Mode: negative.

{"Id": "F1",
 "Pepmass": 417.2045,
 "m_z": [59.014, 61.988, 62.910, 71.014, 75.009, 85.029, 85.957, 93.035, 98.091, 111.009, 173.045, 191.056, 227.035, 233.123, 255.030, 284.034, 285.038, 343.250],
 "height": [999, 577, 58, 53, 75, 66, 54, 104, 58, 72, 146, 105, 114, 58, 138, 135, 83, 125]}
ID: Small ions: 111.009 C5H3O3-, 93.035 C6H5O-, 85.029 C4H5O2-, 75.009 C2H3O3-, 71.014 C3H3O2-, 59.014 C2H3O2-. Ranked ion formulas (unconfirmed): C22H29N2O6- 0.12. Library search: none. Collision energy 27.5.

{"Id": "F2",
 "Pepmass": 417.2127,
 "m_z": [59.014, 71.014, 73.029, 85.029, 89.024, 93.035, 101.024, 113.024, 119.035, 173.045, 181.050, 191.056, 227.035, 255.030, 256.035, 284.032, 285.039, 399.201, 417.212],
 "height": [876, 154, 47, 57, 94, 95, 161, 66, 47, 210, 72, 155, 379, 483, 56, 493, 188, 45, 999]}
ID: Ion C20H33O9-, likely [M+HCOO]- of C19H32O7; structure open. Collision energy 27.5.
Peak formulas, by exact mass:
417.212: C20H33O9- (precursor)
227.035: C13H7O4- (loss of C7H26O5)
191.056: C7H11O6-
181.050: C9H9O4-
173.045: C7H9O5-
119.035: C4H7O4-
113.024: C5H5O3-
101.024: C4H5O3-
93.035: C6H5O-
89.024: C3H5O3-
85.029: C4H5O2-
73.029: C3H5O2-
71.014: C3H3O2-
59.014: C2H3O2-

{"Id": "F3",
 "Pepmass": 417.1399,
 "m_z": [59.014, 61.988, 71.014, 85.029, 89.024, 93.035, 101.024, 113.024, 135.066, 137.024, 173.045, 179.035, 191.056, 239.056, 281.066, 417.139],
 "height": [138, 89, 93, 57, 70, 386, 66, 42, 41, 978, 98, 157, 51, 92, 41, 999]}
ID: Tentatively CC(O)(COC1OC(COC(=O)c2ccc(O)cc2)C(O)C(O)C1O)C(O)CO or a related isomer (C18H26O11, [M-H]-). Class: Fatty Acyls. Collision energy 27.5.
Chance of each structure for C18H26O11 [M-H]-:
0.41 CC(O)(COC1OC(COC(=O)c2ccc(O)cc2)C(O)C(O)C1O)C(O)CO
0.59 not listed
Peak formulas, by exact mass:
417.139: C18H25O11- (precursor)
239.056: C11H11O6- (loss of C7H14O5)
191.056: C7H11O6-
179.035: C9H7O4-
173.045: C7H9O5-
137.024: C7H5O3-
135.066: C5H11O4-
113.024: C5H5O3-
101.024: C4H5O3-
93.035: C6H5O-
89.024: C3H5O3-
85.029: C4H5O2-
71.014: C3H3O2-
59.014: C2H3O2-

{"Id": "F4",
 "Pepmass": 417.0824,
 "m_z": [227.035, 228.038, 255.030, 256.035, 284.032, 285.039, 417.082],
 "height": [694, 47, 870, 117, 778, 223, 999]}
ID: Composition C20H17O10-; not identified further. Collision energy 27.5.

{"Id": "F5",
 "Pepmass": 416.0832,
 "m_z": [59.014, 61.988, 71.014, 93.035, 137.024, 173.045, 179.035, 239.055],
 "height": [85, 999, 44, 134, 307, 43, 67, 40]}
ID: Small ions: 137.024 C7H5O3-, 93.035 C6H5O-, 59.014 C2H3O2-. Often a marker: 137.024 (hydroxybenzoate); isomers are possible. Formula: undetermined. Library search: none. Collision energy 27.5.

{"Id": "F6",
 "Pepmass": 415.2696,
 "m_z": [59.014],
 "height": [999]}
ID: Small ions: 59.014 C2H3O2-. Ranked ion formulas (unconfirmed): C22H39O7- 0.53. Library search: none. Collision energy 27.5.

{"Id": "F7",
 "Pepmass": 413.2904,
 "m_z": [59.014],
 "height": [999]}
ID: Composition C23H41O6-; not identified further. Collision energy 27.5.
Peak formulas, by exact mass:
59.014: C2H3O2-

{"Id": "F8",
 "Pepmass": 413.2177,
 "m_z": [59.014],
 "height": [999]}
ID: Small ions: 59.014 C2H3O2-. Ranked ion formulas (unconfirmed): C21H33O8- 0.87. Top candidate: [M-H]- of C21H34O8. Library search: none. Collision energy 27.5.

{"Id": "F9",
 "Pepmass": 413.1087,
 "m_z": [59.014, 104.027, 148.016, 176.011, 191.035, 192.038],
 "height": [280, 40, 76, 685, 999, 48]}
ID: Likely Scopolin, COc1cc2ccc(=O)oc2cc1OC1OC(CO)C(O)C(O)C1O or a close isomer (C16H18O9, [M+CH3COO]-). Class: Coumarins and derivatives. Collision energy 27.5.
Chance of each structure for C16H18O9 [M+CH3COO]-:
0.36 Scopolin, COc1cc2ccc(=O)oc2cc1OC1OC(CO)C(O)C(O)C1O
0.07 Magnolioside, COc1cc2oc(=O)ccc2cc1OC1OC(CO)C(O)C(O)C1O
0.57 not listed
Peak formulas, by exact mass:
191.035: C10H7O4-
59.014: C2H3O2-

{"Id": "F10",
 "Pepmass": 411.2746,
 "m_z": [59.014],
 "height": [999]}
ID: Ion formula probably C23H39O6-. Collision energy 27.5.
Peak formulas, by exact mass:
59.014: C2H3O2-

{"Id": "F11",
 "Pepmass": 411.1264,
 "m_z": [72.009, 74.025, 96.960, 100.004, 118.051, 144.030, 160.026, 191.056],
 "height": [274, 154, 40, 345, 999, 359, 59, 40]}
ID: Likely N6-Threonylcarbamoyladenosine, CC(O)C(NC(=O)Nc1ncnc2c1ncn2C1OC(CO)C(O)C1O)C(=O)O (C15H20N6O8, [M-H]-). Class: Purine nucleosides. Collision energy 27.5.
Chance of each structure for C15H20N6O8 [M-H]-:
0.86 N6-Threonylcarbamoyladenosine, CC(O)C(NC(=O)Nc1ncnc2c1ncn2C1OC(CO)C(O)C1O)C(=O)O
0.14 not listed
Peak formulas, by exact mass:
191.056: C7H11O6-
144.030: C5H6NO4-
118.051: C4H8NO3-
100.004: C3H2NO3-
74.025: C2H4NO2- glycinate
72.009: C2H2NO2-

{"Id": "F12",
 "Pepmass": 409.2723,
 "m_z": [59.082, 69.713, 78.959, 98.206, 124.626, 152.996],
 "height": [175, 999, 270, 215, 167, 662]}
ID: Ion formula probably C20H42O6P-. Much of the strong signal is not assigned to this ion. Collision energy 27.5.

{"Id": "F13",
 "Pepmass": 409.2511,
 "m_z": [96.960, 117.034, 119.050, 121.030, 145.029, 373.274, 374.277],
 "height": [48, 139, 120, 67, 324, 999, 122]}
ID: Ion formula probably C24H38ClO3-. Collision energy 27.5.

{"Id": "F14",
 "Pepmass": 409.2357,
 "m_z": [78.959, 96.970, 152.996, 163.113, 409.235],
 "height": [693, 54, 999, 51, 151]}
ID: Likely the lipid LPA 16:0 (C19H39O7P, [M-H]-). Collision energy 27.5.
Peak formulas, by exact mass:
409.235: C19H38O7P- (precursor)
163.113: C11H15O-
152.996: C3H6O5P-
96.970: H2O4P-
78.959: O3P-

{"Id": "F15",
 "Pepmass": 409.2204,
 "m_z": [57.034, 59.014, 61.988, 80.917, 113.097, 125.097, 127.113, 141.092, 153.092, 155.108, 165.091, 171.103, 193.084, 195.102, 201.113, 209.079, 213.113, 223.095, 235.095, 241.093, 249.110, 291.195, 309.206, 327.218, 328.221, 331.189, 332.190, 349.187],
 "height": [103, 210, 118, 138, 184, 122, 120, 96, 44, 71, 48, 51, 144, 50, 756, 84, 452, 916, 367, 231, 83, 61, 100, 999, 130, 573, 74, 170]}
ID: Small ions: 155.108 C9H15O2-, 141.092 C8H13O2-, 125.097 C8H13O-, 113.097 C7H13O-, 59.014 C2H3O2-, 57.034 C3H5O-. Formula: undetermined. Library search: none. Collision energy 27.5.

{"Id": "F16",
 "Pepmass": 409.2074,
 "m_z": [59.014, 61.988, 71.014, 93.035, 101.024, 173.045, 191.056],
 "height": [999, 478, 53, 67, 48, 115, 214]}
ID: Ion formula probably C18H33O10-. Collision energy 27.5.
Peak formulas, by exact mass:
191.056: C7H11O6-
173.045: C7H9O5-
101.024: C4H5O3-
93.035: C6H5O-
71.014: C3H3O2-
59.014: C2H3O2-

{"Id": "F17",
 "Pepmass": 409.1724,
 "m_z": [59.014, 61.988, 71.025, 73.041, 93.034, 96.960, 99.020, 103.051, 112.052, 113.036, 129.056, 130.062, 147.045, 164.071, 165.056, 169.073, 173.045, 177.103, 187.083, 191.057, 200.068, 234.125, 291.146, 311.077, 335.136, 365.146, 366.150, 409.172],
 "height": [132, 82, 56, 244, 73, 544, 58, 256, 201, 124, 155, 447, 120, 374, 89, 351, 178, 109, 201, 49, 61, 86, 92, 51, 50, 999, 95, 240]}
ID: Small ions: 129.056 C6H9O3-, 113.036 C4H5N2O2-, 112.052 C4H6N3O-, 103.051 C3H7N2O2-, 99.020 C3H3N2O2-, 93.034 C6H5O-, 73.041 C2H5N2O-, 71.025 C2H3N2O-, 59.014 C2H3O2-. Formula: undetermined. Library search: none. Collision energy 27.5.

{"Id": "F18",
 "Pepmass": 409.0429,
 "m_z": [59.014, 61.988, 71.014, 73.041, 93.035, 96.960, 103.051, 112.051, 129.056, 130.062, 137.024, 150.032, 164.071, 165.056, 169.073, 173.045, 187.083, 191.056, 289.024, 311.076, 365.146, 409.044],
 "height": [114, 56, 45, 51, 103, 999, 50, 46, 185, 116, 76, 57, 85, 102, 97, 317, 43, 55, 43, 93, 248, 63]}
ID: Small ions: 129.056 C6H9O3-, 93.035 C6H5O-, 73.041 C2H5N2O-, 59.014 C2H3O2-. Formula: undetermined. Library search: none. Collision energy 27.5.

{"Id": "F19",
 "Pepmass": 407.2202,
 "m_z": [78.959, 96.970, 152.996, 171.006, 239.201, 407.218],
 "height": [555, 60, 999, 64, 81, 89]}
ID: Tentatively the lipid LPA 16:1 (C19H37O7P, [M-H]-). Collision energy 27.5.
Peak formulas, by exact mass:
407.218: C19H36O7P- (precursor)
239.201: C15H27O2- (loss of C4H9O5P)
171.006: C3H8O6P-
152.996: C3H6O5P-
96.970: H2O4P-
78.959: O3P-

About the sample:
Organism listed for the study: Calystegia hederacea
Instrument: Q Exactive
Study: Reference metabolome of Calystegia hederacea, several tissues, redundant spectra removed
